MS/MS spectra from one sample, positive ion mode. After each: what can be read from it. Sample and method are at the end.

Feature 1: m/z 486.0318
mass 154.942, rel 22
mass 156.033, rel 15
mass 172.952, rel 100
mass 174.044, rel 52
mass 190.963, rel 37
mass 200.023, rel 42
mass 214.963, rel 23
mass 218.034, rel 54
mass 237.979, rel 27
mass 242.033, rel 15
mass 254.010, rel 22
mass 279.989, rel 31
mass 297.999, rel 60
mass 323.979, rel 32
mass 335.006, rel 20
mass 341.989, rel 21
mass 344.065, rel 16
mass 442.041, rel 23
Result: Mass differences fit CO2 to 442.041, C6H10O5 to 323.979. Eluted at 4.5 min.

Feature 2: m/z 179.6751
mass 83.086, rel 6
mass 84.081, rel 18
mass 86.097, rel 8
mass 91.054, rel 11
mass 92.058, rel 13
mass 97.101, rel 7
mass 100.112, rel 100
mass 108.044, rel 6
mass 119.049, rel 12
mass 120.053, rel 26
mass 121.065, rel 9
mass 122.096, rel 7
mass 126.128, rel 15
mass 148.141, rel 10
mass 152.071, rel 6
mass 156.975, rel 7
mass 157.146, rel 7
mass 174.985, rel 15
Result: No confident match or formula. Eluted at 7.4 min.

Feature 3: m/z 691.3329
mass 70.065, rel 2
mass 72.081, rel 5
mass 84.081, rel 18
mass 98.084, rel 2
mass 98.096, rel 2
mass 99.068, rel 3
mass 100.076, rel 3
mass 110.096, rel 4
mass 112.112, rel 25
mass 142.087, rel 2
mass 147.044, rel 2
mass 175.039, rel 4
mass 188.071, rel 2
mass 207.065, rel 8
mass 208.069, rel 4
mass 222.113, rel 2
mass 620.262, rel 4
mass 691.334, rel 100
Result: By mass alone: 142.087 C7H12NO2+, 112.112 C7H14N+, 110.096 C7H12N+, 100.076 C5H10NO+, 98.096 C6H12N+, 84.081 C5H10N+, 72.081 C4H10N+, 70.065 C4H8N+. Eluted at 7.5 min.

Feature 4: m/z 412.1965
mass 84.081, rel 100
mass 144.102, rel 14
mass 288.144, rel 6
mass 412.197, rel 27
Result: Likely formula C20H29NO8 ([M+H]+, ion C20H30NO8+). Confidence 0.84. Eluted at 7.8 min.
Peaks:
  412.197: precursor
  288.144: C13H22NO6+
  144.102: C7H14NO2+
  84.081: C5H10N+

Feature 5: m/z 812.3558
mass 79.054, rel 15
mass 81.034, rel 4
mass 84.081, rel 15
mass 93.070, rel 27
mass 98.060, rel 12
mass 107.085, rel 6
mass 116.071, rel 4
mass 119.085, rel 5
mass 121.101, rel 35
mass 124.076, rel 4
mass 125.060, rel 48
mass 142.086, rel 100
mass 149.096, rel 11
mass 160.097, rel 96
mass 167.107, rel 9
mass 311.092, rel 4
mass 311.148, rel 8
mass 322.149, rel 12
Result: By mass alone: 160.097 C7H14NO3+, 149.096 C10H13O+, 142.086 C7H12NO2+, 125.060 C7H9O2+, 121.101 C9H13+, 107.085 C8H11+, 98.060 C5H8NO+, 93.070 C7H9+, 84.081 C5H10N+, 79.054 C6H7+. Eluted at 7.8 min.

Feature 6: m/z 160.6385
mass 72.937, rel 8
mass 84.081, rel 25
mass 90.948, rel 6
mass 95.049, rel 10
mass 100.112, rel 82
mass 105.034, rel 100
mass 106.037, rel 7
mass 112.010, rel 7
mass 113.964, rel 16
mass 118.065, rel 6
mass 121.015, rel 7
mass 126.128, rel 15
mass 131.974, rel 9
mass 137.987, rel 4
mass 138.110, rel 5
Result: Unknown. Eluted at 3.0 min.

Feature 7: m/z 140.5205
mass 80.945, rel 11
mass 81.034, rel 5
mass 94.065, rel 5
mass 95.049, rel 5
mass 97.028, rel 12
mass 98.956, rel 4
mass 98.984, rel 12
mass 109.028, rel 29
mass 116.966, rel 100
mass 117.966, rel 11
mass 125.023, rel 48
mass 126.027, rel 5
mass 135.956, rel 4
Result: Unknown. Eluted at 4.5 min.

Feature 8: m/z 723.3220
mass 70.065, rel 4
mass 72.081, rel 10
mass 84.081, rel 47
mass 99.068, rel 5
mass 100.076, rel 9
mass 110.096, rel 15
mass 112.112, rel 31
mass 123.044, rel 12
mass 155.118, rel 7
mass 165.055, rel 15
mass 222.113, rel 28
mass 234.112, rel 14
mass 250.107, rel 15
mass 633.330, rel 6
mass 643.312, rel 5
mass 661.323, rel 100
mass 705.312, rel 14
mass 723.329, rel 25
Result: Mass differences fit H2O to 705.312. By mass alone: 155.118 C8H15N2O+, 123.044 C7H7O2+, 112.112 C7H14N+, 110.096 C7H12N+, 100.076 C5H10NO+, 84.081 C5H10N+, 72.081 C4H10N+. Eluted at 7.9 min.

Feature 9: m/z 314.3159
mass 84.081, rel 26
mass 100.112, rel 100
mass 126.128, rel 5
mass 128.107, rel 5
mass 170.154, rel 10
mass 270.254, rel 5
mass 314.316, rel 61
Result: Formula candidates: C18H40N3O+ 0.76. Top candidate: [M+H]+ of C18H39N3O. Under C18H40N3O+: assigned ions: 270.254 C15H32N3O+, 170.154 C10H20NO+, 128.107 C7H14NO+, 126.128 C8H16N+, 100.112 C6H14N+, 84.081 C5H10N+. Eluted at 7.5 min.

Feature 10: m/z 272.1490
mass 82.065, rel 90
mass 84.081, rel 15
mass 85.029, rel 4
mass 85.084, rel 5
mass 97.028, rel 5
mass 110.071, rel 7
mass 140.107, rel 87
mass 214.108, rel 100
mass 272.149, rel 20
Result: Ion formula probably C13H22NO5+. Confidence 0.76. Eluted at 1.7 min.
Peaks:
  272.149: precursor
  214.108: C10H16NO4+ (loss of C3H6O)
  140.107: C8H14NO+
  97.028: C5H5O2+
  85.029: C4H5O2+
  84.081: C5H10N+
  82.065: C5H8N+

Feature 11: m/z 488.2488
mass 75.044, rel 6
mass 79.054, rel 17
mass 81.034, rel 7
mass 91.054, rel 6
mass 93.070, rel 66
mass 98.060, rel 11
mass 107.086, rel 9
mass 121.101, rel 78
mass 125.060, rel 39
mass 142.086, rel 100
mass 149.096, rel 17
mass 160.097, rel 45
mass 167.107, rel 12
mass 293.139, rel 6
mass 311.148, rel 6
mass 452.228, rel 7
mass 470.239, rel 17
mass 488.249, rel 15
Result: Ion formula probably C23H38NO10+. Confidence 0.89. Eluted at 7.8 min.
Peaks:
  488.249: precursor
  470.239: C23H36NO9+ (loss of H2O)
  452.228: C23H34NO8+ (loss of 2 H2O)
  311.148: C16H23O6+
  293.139: C16H21O5+
  167.107: C10H15O2+
  160.097: C7H14NO3+
  149.096: C10H13O+
  142.086: C7H12NO2+
  125.060: C7H9O2+
  121.101: C9H13+
  107.086: C8H11+
  98.060: C5H8NO+
  93.070: C7H9+
  91.054: C7H7+
  81.034: C5H5O+
  79.054: C6H7+
  75.044: C3H7O2+

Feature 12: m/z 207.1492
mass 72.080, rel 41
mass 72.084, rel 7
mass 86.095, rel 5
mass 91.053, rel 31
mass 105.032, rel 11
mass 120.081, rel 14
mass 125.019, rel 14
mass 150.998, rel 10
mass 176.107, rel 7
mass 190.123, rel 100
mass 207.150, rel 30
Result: Likely formula C12H18N2O ([M+H]+, ion C12H19N2O+). Class: Benzene and substituted derivatives. This scan alone may not settle the call. Confidence 0.92. Eluted at 6.8 min.
Peaks:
  207.150: precursor
  190.123: C12H16NO+ (loss of NH3)
  176.107: C11H14NO+ (loss of CH5N)
  120.081: C8H10N+ (loss of C4H9NO)
  72.080: C4H10N+
Structure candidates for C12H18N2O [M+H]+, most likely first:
  N-(5-aminopentyl)benzamide, NCCCCCNC(=O)c1ccccc1 (0.07)
  CNCCCCN=C(O)c1ccccc1 (in silico) (0.03)
  none of these (0.90)

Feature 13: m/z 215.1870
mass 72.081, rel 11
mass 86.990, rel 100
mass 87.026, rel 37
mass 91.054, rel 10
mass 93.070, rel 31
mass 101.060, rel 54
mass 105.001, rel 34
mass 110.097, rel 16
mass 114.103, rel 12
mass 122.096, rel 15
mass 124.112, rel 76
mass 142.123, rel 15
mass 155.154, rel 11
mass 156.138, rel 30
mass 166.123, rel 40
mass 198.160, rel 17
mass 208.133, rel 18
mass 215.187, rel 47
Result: Ion formula probably C10H23N4O+. This scan alone may not settle the call. Eluted at 7.3 min.

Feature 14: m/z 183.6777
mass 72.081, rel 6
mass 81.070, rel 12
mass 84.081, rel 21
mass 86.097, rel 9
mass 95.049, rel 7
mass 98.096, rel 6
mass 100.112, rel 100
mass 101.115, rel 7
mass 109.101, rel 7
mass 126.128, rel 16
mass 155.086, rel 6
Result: No annotation. Eluted at 7.7 min.

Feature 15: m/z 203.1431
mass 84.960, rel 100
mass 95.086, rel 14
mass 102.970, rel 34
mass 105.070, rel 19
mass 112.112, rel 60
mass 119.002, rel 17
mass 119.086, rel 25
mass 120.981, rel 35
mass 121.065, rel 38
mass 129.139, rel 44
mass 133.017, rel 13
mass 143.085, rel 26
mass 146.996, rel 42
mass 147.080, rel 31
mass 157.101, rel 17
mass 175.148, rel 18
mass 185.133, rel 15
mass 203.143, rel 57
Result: Mass differences fit H2O to 185.133, CO to 175.148, C2H6O to 157.101, C4H8 to 147.080. By mass alone: 157.101 C12H13+, 143.085 C11H11+, 129.139 C7H17N2+, 121.065 C8H9O+, 119.086 C9H11+, 105.070 C8H9+, 95.086 C7H11+. Eluted at 7.9 min.

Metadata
Sample origin: Solanum lycopersicum
Acquired on: Q Exactive
This injection: extract: methanol-water (1:1); material: Roots; method: Scherzo column, positive ESI, Q Exactive
Project: Tomato Endophyte Positive Mode
Repository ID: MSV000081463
